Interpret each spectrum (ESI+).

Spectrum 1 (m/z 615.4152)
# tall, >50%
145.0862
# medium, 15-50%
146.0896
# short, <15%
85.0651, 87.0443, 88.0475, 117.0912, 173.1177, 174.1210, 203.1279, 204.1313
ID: By mass alone: 145.0862 C7H13O3+, 87.0443 C4H7O2+. No confident formula. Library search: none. tR 10.3 min.

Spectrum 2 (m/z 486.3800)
# tall, >50%
81.0702 [C6H9+], 137.0600 [C8H9O2+], 437.3273 [C26H45O5+ (CH7NO lost)]
# medium, 15-50%
93.0701 [C7H9+], 95.0858 [C7H11+], 107.0857 [C8H11+], 109.0650 [C7H9O+], 109.1015 [C8H13+], 117.0549 [C5H9O3+], 141.0912 [C8H13O2+]
ID: Ion formula probably C27H52NO6+. Confidence 0.56. tR 11.5 min.

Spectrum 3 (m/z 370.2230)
# tall, >50%
98.9844, 335.1864 [C19H27O5+ (H2O + NH3 lost)]
# medium, 15-50%
117.0549 [C5H9O3+], 143.1070 [C8H15O2+], 174.9925, 275.1649 [C17H23O3+ (C2H9NO3 lost)]
# short, <15%
95.0857 [C7H11+], 97.1014 [C7H13+], 176.9894, 252.9980
ID: Likely formula C19H28O6 ([M+NH4]+, ion C19H32NO6+). Confidence 0.95. tR 9.3 min.

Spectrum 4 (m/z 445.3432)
# tall, >50%
404.3167 [C25H42NO3+ (C2H3N lost)]
# medium, 15-50%
309.2582 [C23H33+ (C4H12N2O3 lost)], 337.2532 [C24H33O+ (C3H12N2O2 lost)], 355.2638 [C24H35O2+ (C3H10N2O lost)], 369.2796 [C25H37O2+ (C2H8N2O lost)], 372.2904 [C24H38NO2+ (C3H7NO lost)]
# short, <15%
145.1014 [C11H13+], 215.1799 [C16H23+], 227.1436 [C16H19O+], 245.1542 [C16H21O2+]
ID: Ion formula probably C27H45N2O3+. Confidence 0.78. tR 9.2 min.

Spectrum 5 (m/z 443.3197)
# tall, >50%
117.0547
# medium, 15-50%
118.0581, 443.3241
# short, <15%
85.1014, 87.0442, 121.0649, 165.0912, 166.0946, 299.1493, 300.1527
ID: Ion formula probably C24H44NO6+. What was isolated is the M+1 isotope of that ion. Confidence 0.60. tR 11.0 min.

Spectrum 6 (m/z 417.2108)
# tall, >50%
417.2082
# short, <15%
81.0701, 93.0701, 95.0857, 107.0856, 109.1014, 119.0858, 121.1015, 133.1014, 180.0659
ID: By mass alone: 121.1015 C9H13+, 119.0858 C9H11+, 109.1014 C8H13+, 107.0856 C8H11+, 95.0857 C7H11+, 93.0701 C7H9+, 81.0701 C6H9+. No confident formula. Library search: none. tR 7.9 min.

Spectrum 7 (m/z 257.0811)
# tall, >50%
123.0442 [C7H7O2+ (C8H6O2 lost)], 163.0392 [C9H7O3+ (C6H6O lost)], 257.0812 [C15H13O4+ precursor]
# medium, 15-50%
95.0492 [C6H7O+ (C9H6O3 lost)], 107.0493 [C7H7O+ (C8H6O3 lost)], 119.0857, 133.1013, 161.0963, 179.1068, 207.1018
ID: Likely Dihydrodaidzein, O=C1c2ccc(O)cc2OCC1c1ccc(O)cc1 (C15H12O4, [M+H]+). Confidence 0.75. tR 6.3 min.
Chance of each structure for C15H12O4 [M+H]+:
- 0.75 Dihydrodaidzein, O=C1c2ccc(O)cc2OCC1c1ccc(O)cc1
- 0.04 5-hydroxy-3-(4-hydroxyphenyl)-2,3-dihydrochromen-4-one, O=C1c2c(O)cccc2OCC1c1ccc(O)cc1
- 0.21 not listed

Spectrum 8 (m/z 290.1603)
# tall, >50%
83.0494 [C5H7O+], 163.1121 [C11H15O+ (C2H9NO5 lost)], 169.0863 [C9H13O3+ (C4H11NO3 lost)], 195.1383 [C12H19O2+ (CH5NO4 lost)]
# medium, 15-50%
87.0443 [C4H7O2+], 155.0706 [C8H11O3+ (C5H13NO3 lost)], 222.1575, 223.1335, 241.1439, 273.1338 [C13H21O6+ (NH3 lost)]
ID: Likely formula C13H20O6 ([M+NH4]+, ion C13H24NO6+). Confidence 0.84. tR 8.0 min.

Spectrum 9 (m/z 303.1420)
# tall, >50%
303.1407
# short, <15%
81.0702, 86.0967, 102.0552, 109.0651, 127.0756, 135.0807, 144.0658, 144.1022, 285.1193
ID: By mass alone: 144.1022 C7H14NO2+, 144.0658 C6H10NO3+, 135.0807 C9H11O+, 127.0756 C7H11O2+, 109.0651 C7H9O+, 102.0552 C4H8NO2+, 86.0967 C5H12N+, 81.0702 C6H9+. Commonly read as 86.0967 (leucine or isoleucine immonium), though other structures fit. No confident formula. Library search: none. tR 4.3 min.

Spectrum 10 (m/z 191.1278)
# tall, >50%
117.0548 [C5H9O3+ (C4H10O lost)]
# medium, 15-50%
103.0391 [C4H7O3+ (C5H12O lost)], 116.9665, 139.9824, 167.9772
# short, <15%
105.9632, 131.0857, 135.1170, 145.1014, 173.0961
ID: Likely formula C9H18O4 ([M+H]+, ion C9H19O4+). Confidence 0.87. tR 13.4 min.

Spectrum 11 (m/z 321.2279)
# tall, >50%
95.0857 [C7H11+], 103.0756 [C5H11O2+], 159.1021 [C8H15O3+ (C8H18O3 lost)]
# medium, 15-50%
81.0702 [C6H9+], 87.0443 [C4H7O2+], 89.0600 [C4H9O2+], 107.0858 [C8H11+], 109.1015 [C8H13+], 119.0859 [C9H11+], 271.1700
ID: Likely formula C16H32O6 ([M+H]+, ion C16H33O6+). This scan alone may not settle the call. Confidence 0.89. tR 9.8 min.

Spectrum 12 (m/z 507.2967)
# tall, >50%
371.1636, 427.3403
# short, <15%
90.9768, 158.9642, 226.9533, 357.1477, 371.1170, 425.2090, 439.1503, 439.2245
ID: Composition C23H48NaO8S+; not identified further. Another ion of the same compound would help confirm this. tR 13.1 min.

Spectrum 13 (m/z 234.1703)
# tall, >50%
188.1285 [C9H18NO3+ (C2H6O lost)]
# medium, 15-50%
104.1072 [C5H14NO+ (C6H10O3 lost)], 111.1045, 120.1098, 129.1150, 142.1230 [C8H16NO+ (C3H8O3 lost)], 181.1702, 199.1808, 234.1709 [C11H24NO4+ precursor]
# short, <15%
86.0603 [C4H8NO+ (C7H16O3 lost)]
ID: Likely formula C11H23NO4 ([M+H]+, ion C11H24NO4+). Confidence 0.81. tR 4.1 min.
Chance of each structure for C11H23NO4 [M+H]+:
- 0.29 N-(3-ethoxypropyl)-2,4-dihydroxy-3,3-dimethylbutanamide, CCOCCCNC(=O)C(O)C(C)(C)CO
- 0.71 not listed

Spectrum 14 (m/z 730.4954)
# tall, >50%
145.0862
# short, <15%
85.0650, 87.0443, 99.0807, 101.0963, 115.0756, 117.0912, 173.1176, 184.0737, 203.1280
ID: Ranked ion formulas (unconfirmed): C35H72NO14+ 0.68. If right, neutral C35H68O14, [M+NH4]+. If C35H72NO14+: fragment formulas: 173.1176 C9H17O3+, 145.0862 C7H13O3+, 87.0443 C4H7O2+. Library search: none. tR 10.6 min.

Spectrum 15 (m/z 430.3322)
# tall, >50%
311.2953 [C20H39O2+ (C7H5NO lost)]
# medium, 15-50%
81.0702 [C6H9+], 95.0857 [C7H11+], 107.0857 [C8H11+], 109.1014 [C8H13+], 121.1014 [C9H13+], 321.2593, 380.2964 [C26H38NO+ (CH6O2 lost)], 398.3093, 430.3322 [C27H44NO3+ precursor]
ID: Ion formula probably C27H44NO3+. Confidence 0.54. tR 10.5 min.

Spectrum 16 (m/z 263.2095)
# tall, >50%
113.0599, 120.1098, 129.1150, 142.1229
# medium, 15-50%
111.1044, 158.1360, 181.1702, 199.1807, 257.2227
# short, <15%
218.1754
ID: By mass alone: 142.1229 C8H16NO+. No confident formula. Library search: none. tR 5.0 min.

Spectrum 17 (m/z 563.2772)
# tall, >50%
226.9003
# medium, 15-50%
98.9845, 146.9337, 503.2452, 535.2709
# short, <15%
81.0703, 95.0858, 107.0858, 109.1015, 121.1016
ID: By mass alone: 121.1016 C9H13+, 109.1015 C8H13+, 107.0858 C8H11+, 95.0858 C7H11+, 81.0703 C6H9+. No confident formula. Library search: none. tR 12.1 min.

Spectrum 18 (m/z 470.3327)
# tall, >50%
145.0862 [C7H13O3+]
# medium, 15-50%
87.0443 [C4H7O2+], 89.0599 [C4H9O2+], 117.0548 [C5H9O3+], 117.0912 [C6H13O2+], 131.0705 [C6H11O3+], 143.1069 [C8H15O2+]
# short, <15%
111.0806 [C7H11O+], 133.0861, 139.1119 [C9H15O+]
ID: Likely formula C22H44O9 ([M+NH4]+, ion C22H48NO9+). Confidence 0.79. tR 8.2 min.

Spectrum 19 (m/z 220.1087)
# tall, >50%
87.0443 [C4H7O2+ (C7H7N3 lost)], 220.1091 [C11H14N3O2+ precursor]
# short, <15%
118.0654 [C8H8N+ (C3H6N2O2 lost)], 132.0809, 134.0715 [C7H8N3+ (C4H6O2 lost)], 146.0599 [C9H8NO+ (C2H6N2O lost)], 148.0872, 160.0750 [C10H10NO+ (CH4N2O lost)], 162.0915 [C10H12NO+ (CH2N2O lost)], 202.0854
ID: Likely formula C11H13N3O2 ([M+H]+, ion C11H14N3O2+). Confidence 0.76. tR 6.7 min.

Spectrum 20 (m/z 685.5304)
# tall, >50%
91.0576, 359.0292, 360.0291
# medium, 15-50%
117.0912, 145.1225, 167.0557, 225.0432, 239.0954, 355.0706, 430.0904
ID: By mass alone: 145.1225 C8H17O2+, 117.0912 C6H13O2+. No confident formula. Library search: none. tR 11.8 min.

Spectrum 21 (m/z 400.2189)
# tall, >50%
117.0548 [C5H9O3+]
# medium, 15-50%
75.0444 [C3H7O2+], 89.0599 [C4H9O2+], 103.0756 [C5H11O2+], 113.0599 [C6H9O2+], 115.0756 [C6H11O2+], 131.0705 [C6H11O3+], 133.0862, 191.1281 [C9H19O4+]
# short, <15%
383.2667
ID: Likely formula C16H30O10 ([M+NH4]+, ion C16H34NO10+). Confidence 0.71. tR 5.1 min.
Chance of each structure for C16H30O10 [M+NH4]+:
- 0.30 COC(=O)COCCOCCOCCOCCOCCOCC(=O)OC
- 0.26 O=C(O)CCOCCOCCOCCOCCOCCOCCC(=O)O
- 0.44 not listed

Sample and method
Source given for the study: environmental samples
Instrument: Q Exactive
Material: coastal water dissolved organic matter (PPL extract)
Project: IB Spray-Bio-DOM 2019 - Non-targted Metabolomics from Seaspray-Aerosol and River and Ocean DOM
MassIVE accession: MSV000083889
